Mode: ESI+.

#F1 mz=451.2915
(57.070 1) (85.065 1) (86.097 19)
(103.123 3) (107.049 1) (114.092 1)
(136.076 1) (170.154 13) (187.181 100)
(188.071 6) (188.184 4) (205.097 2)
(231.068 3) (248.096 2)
Tentative formulas, best first: C23H39N4O5+ 0.29. By mass alone: 170.154 C10H20NO+, 86.097 C5H12N+. Often a marker: 86.097 (leucine or isoleucine immonium); isomers are possible. It comes off at 88 s.

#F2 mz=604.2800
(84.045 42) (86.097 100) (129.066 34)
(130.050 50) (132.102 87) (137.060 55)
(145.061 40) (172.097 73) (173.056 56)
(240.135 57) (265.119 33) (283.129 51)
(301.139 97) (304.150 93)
By mass alone: 173.056 C6H9N2O4+, 145.061 C5H9N2O3+, 132.102 C6H14NO2+, 130.050 C5H8NO3+, 129.066 C5H9N2O2+, 86.097 C5H12N+, 84.045 C4H6NO+. Often a marker: 86.097 (leucine or isoleucine immonium), 84.045 (glutamate or glutamine fragment); isomers are possible. It comes off at 70 s.

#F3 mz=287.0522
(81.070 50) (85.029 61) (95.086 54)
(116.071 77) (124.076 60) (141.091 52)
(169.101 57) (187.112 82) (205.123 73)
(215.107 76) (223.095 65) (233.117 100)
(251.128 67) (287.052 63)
By mass alone: 124.076 C7H10NO+, 116.071 C5H10NO2+, 85.029 C4H5O2+, 81.070 C6H9+. It comes off at 132 s.

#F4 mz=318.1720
(81.070 38) [C6H9+] (85.029 94) [C4H5O2+] (95.086 34) [C7H11+]
(121.065 27) [C8H9O+] (135.117 34) [C10H15+] (159.117 55) [C12H15+]
(177.128 51) [C12H17O+] (187.112 40) [C13H15O+] (195.138 24) [C12H19O2+]
(205.123 83) [C13H17O2+] (223.133 100) [C13H19O3+ (loss of C5H5NO)] (241.144 70) [C13H21O4+ (loss of C5H3N)]
(301.146 45) (318.173 45) [precursor]
Tentative composition C18H24NO4+. This scan alone may not settle the call. It comes off at 180 s.

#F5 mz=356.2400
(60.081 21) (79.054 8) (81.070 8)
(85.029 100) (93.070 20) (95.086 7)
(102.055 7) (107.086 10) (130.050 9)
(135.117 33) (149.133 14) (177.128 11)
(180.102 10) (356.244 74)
By mass alone: 149.133 C11H17+, 135.117 C10H15+, 130.050 C5H8NO3+, 107.086 C8H11+, 102.055 C4H8NO2+, 95.086 C7H11+, 93.070 C7H9+, 85.029 C4H5O2+, 81.070 C6H9+, 79.054 C6H7+, 60.081 C3H10N+. Often a marker: 85.029 (the acylcarnitine marker); isomers are possible. It comes off at 178 s.

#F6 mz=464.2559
(85.029 53) [C4H5O2+] (107.086 46) [C8H11+] (109.101 34) [C8H13+]
(111.081 40) [C7H11O+] (125.096 46) [C8H13O+] (135.117 27) [C10H15+]
(147.117 89) [C11H15+] (153.128 39) [C10H17O+] (189.164 37) [C14H21+]
(217.124 29) [C14H17O2+] (217.159 58) [C15H21O+] (235.134 30) [C14H19O3+]
(235.169 100) [C15H23O2+] (253.180 91) [C15H25O3+]
Tentative composition C27H34N3O4+. This scan alone may not settle the call. It comes off at 180 s.

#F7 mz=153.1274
(69.070 7) [C5H9+ (loss of C5H8O)] (79.054 9) [C6H7+ (loss of C4H10O)] (81.070 9) [C6H9+ (loss of C4H8O)]
(93.070 24) [C7H9+ (loss of C3H8O)] (95.086 14) [C7H11+ (loss of C3H6O)] (97.065 12) [C6H9O+ (loss of C4H8)]
(107.049 10) (107.086 31) [C8H11+ (loss of C2H6O)] (109.101 32) [C8H13+ (loss of C2H4O)]
(110.060 28) (130.052 6) (135.117 24) [C10H15+ (loss of H2O)]
(136.039 100) (153.128 32) [precursor]
The ion is C10H17O+. It comes off at 43 s.
Possible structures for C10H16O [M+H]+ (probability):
  0.09 dihydrocarvone, C=C(C)C1CCC(C)C(=O)C1
  0.08 Isopulegone, C=C(C)C1CCC(C)CC1=O
  0.05 alpha-Campholenal, CC1=CCC(CC=O)C1(C)C
  0.78 none of these

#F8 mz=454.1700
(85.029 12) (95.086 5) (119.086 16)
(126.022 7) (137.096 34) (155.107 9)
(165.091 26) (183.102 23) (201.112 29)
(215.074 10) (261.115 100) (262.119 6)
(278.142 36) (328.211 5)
By mass alone: 155.107 C9H15O2+, 119.086 C9H11+, 95.086 C7H11+, 85.029 C4H5O2+. It comes off at 128 s.

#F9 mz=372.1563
(86.097 2) (105.034 15) [C7H5O+] (109.076 2)
(116.071 1) (151.087 12) [C8H11N2O+] (162.055 1)
(175.086 2) (180.066 7) [C9H10NO3+] (193.097 100) [C10H13N2O2+]
(194.081 1) (194.101 5) (195.063 1)
(195.086 1)
Tentative composition C19H22N3O5+. It comes off at 81 s.

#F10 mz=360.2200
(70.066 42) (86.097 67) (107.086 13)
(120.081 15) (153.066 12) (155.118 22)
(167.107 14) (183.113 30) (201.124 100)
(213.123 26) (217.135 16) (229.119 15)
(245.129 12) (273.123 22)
By mass alone: 155.118 C8H15N2O+, 120.081 C8H10N+, 107.086 C8H11+, 86.097 C5H12N+, 70.066 C4H8N+. Often a marker: 86.097 (leucine or isoleucine immonium), 70.066 (proline immonium); isomers are possible. It comes off at 141 s.

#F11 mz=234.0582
(86.097 11) (87.100 8) (117.058 9)
(143.073 27) [C10H9N+•] (169.052 37) [C11H7NO+•] (173.030 13) [C10H7NS+•]
(174.037 29) [C10H8NS+ (loss of C2H4O2)] (187.063 15) [C11H9NO2+•] (190.069 10) [C11H12NS+ (loss of CO2)]
(192.048 56) [C10H10NOS+ (loss of C2H2O)] (201.024 27) [C11H7NOS+•] (216.048 95) [C12H10NOS+ (loss of H2O)]
(219.035 55) [C11H9NO2S+•] (234.059 100) [precursor]
Likely formula C12H11NO2S ([M+H]+, ion C12H12NO2S+). It comes off at 120 s.

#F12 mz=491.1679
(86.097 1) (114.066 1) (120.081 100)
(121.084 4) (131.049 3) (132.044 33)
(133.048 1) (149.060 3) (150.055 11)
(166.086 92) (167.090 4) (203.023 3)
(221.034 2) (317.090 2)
By mass alone: 120.081 C8H10N+. Often a marker: 120.081 (phenylalanine immonium); isomers are possible. It comes off at 50 s.

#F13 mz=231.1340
(57.070 68) [C4H9+] (83.061 15) [C4H7N2+] (85.065 11) [C5H9O+]
(100.039 16) [C4H6NO2+] (101.071 21) [C4H9N2O+] (102.091 15) [C5H12NO+]
(129.066 59) [C5H9N2O2+] (130.050 94) [C5H8NO3+] (143.118 21) [C7H15N2O+ (loss of C3H4O3)]
(147.076 100) [C5H11N2O3+ (loss of C5H8O)] (171.113 12) [C8H15N2O2+ (loss of C2H4O2)] (172.097 29) [C8H14NO3+ (loss of C2H5NO)]
(185.129 11) [C9H17N2O2+ (loss of CH2O2)] (189.123 27) [C8H17N2O3+ (loss of C2H2O)]
Tentatively valerylglutamine, CCCCC(=O)NC(CCC(N)=O)C(=O)O or a related isomer (C10H18N2O4, [M+H]+). It comes off at 65 s.

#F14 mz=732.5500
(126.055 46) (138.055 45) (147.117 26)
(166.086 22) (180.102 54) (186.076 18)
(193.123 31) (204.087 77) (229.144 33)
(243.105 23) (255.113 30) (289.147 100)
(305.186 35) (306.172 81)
By mass alone: 147.117 C11H15+, 138.055 C7H8NO2+, 126.055 C6H8NO2+. It comes off at 172 s.

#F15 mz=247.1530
(81.070 31) [C6H9+] (84.045 52) (91.054 93) [C7H7+]
(105.070 19) [C8H9+] (123.117 24) [C9H15+] (129.066 52)
(136.076 53) (147.117 100) [C11H15+] (151.076 43) [C9H11O2+ (loss of C3H12O3)]
(165.128 58) [C11H17O+ (loss of CH6O4)] (175.112 25) [C12H15O+ (loss of H8O4)] (193.122 27) [C12H17O2+ (loss of 3 H2O)]
(229.122 20) (229.143 42) [C12H21O4+ (loss of H2O)]
Tentative composition C12H23O5+. It comes off at 185 s.
Possible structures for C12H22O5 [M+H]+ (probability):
  0.48 3-hydroxydodecanedioic acid, O=C(O)CCCCCCCCC(O)CC(=O)O
  0.03 5-hydroxydodecanedioic acid, O=C(O)CCCCCCC(O)CCCC(=O)O
  0.49 none of these

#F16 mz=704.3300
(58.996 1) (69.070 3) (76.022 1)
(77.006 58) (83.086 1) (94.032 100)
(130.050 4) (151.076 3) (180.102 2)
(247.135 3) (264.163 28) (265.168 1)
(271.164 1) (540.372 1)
Tentative formulas, best first: C33H54NO13S+ 0.49. It comes off at 177 s.

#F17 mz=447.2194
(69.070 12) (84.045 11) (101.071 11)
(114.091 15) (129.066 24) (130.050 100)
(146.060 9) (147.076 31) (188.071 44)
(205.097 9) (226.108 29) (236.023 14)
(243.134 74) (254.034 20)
By mass alone: 147.076 C5H11N2O3+, 130.050 C5H8NO3+, 129.066 C5H9N2O2+, 114.091 C6H12NO+, 101.071 C4H9N2O+, 84.045 C4H6NO+, 69.070 C5H9+. It comes off at 88 s.

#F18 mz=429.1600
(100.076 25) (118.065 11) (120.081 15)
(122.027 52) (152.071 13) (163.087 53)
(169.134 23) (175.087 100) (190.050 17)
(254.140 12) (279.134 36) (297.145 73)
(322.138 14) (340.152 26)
By mass alone: 169.134 C9H17N2O+, 152.071 C8H10NO2+, 120.081 C8H10N+, 118.065 C8H8N+, 100.076 C5H10NO+. Often a marker: 120.081 (phenylalanine immonium); isomers are possible. It comes off at 76 s.

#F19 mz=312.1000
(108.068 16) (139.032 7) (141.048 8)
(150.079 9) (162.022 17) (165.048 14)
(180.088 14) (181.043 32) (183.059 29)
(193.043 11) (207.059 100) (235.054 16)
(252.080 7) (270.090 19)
Tentative formulas, best first: C13H18N3O4S+ 0.18. Neutral losses: C2H2O to 270.090. It comes off at 68 s.

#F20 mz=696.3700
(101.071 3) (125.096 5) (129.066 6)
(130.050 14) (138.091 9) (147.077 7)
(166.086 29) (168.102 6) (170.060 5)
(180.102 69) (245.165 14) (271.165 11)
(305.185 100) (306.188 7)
By mass alone: 147.077 C5H11N2O3+, 130.050 C5H8NO3+, 129.066 C5H9N2O2+, 125.096 C8H13O+. It comes off at 163 s.

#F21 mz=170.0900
(79.054 9) [C6H7+ (loss of CH5N3O2)] (81.070 11) [C6H9+ (loss of CH3N3O2)] (94.029 49) [C5H4NO+ (loss of C2H8N2O)]
(95.013 100) [C5H3O2+ (loss of C2H9N3)] (96.044 12) [C5H6NO+ (loss of C2H6N2O)] (96.068 9)
(100.076 19) [C5H10NO+ (loss of C2H2N2O)] (107.049 9) (109.076 14) [C6H9N2+ (loss of CH3NO2)]
(124.039 40) [C6H6NO2+ (loss of CH6N2)] (124.076 12) (124.087 17) [C6H10N3+ (loss of CH2O2)]
(152.071 10) (170.093 29) [precursor]
Likely formula C7H11N3O2 ([M+H]+, ion C7H12N3O2+). It comes off at 38 s.

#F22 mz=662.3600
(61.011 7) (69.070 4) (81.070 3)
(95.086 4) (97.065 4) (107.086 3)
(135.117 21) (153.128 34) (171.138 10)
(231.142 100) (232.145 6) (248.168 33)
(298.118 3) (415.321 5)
By mass alone: 153.128 C10H17O+, 135.117 C10H15+. It comes off at 213 s.

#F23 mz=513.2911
(55.055 6) [C4H7+] (83.061 6) [C4H7N2+] (83.086 13) [C6H11+]
(84.045 16) [C4H6NO+] (101.071 12) [C4H9N2O+] (111.080 21) [C7H11O+]
(128.107 14) [C7H14NO+] (129.066 31) [C5H9N2O2+] (130.050 100) [C5H8NO3+]
(147.077 40) [C5H11N2O3+] (211.144 4) (240.123 23) [C12H18NO4+]
(257.150 75) [C12H21N2O4+] (258.153 4)
Tentative composition C24H41N4O8+. It comes off at 135 s.

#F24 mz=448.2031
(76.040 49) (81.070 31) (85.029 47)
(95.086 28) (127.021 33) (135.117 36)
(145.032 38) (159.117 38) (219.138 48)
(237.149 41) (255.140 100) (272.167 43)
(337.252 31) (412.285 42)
By mass alone: 159.117 C12H15+, 135.117 C10H15+, 95.086 C7H11+, 85.029 C4H5O2+, 81.070 C6H9+, 76.040 C2H6NO2+. It comes off at 201 s.

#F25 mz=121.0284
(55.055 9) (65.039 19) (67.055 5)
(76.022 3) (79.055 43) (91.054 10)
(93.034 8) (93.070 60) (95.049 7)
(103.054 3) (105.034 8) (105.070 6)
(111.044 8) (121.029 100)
The ion is C7H5O2+. It comes off at 127 s.

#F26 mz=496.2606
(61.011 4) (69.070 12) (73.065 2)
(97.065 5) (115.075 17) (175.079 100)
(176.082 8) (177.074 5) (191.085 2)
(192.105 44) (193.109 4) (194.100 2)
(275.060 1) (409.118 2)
By mass alone: 115.075 C6H11O2+, 69.070 C5H9+. It comes off at 111 s.

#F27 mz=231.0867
(68.997 5) [C3HO2+] (81.070 8) [C6H9+] (93.070 5) [C7H9+]
(95.086 6) [C7H11+] (105.018 23) [C3H5O4+] (115.039 6) [C5H7O3+]
(129.018 29) [C5H5O4+] (133.050 59) [C5H9O4+ (loss of C5H6O2)] (135.117 8)
(139.003 12) (157.014 7) [C6H5O5+ (loss of C4H10O)] (157.050 100) [C7H9O4+ (loss of C3H6O2)]
(196.170 6) (214.180 6)
Likely formula C10H14O6 ([M+H]+, ion C10H15O6+). It comes off at 140 s.
Possible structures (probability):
  0.07 5-ethoxy-3-ethoxycarbonyl-3-hydroxy-5-oxopentanoic acid, CCOC(=O)CC(O)(CC(=O)O)C(=O)OCC as [M+H-H2O]+
  0.06 CCOC(=O)CC(=O)CC(=O)C(=O)OCC as [M+H]+ (in silico)
  0.05 CCOC(=O)CC(O)(CC(=O)OCC)C(=O)O as [M+H-H2O]+
  0.82 none of these

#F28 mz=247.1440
(60.081 54) [C3H10N+ protonated trimethylamine] (83.061 7) [C4H7N2+] (84.045 72) [C4H6NO+]
(91.054 41) [C7H7+] (101.071 6) [C4H9N2O+] (102.055 10) [C4H8NO2+]
(118.065 3) (129.066 13) [C5H9N2O2+] (130.050 64)
(136.076 82) [C8H10NO+] (144.081 7) [C10H10N+] (146.060 43) [C9H8NO+]
(188.071 100) [C11H10NO2+ from *C(Cc1c[nH]c2ccccc12)C(=O)O] (189.074 4)
Likely Hypaphorine, C[N+](C)(C)C(Cc1c[nH]c2ccccc12)C(=O)O (C14H19N2O2, [M]+). It comes off at 95 s.
Possible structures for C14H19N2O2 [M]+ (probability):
  0.85 Hypaphorine, C[N+](C)(C)C(Cc1c[nH]c2ccccc12)C(=O)O
  0.15 none of these

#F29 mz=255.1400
(67.055 75) [C5H7+] (81.070 80) [C6H9+] (85.011 48) [C4H5S+]
(85.029 45) [C4H5O2+] (93.070 95) [C7H9+] (95.086 73) [C7H11+]
(105.034 67) [C7H5O+] (107.086 50) [C8H11+] (115.058 53) [C6H11S+]
(127.021 56) [C6H7OS+] (135.117 62) [C10H15+] (209.096 100)
(219.138 48) [C14H19O2+ (loss of H4S)] (255.140 97) [precursor]
Tentative composition C14H23O2S+. This spectrum alone may not be enough to confirm it. It comes off at 216 s.

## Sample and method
Organism: Homo sapiens
Instrument: Q Exactive
Preparation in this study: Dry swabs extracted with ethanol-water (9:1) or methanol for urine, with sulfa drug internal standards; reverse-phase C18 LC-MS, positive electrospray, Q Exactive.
Run details: method: C18 positive ESI, Q Exactive; extract: methanol; clinical group: healthy; material: urine
Project: Amerindians UrbanizationGradient
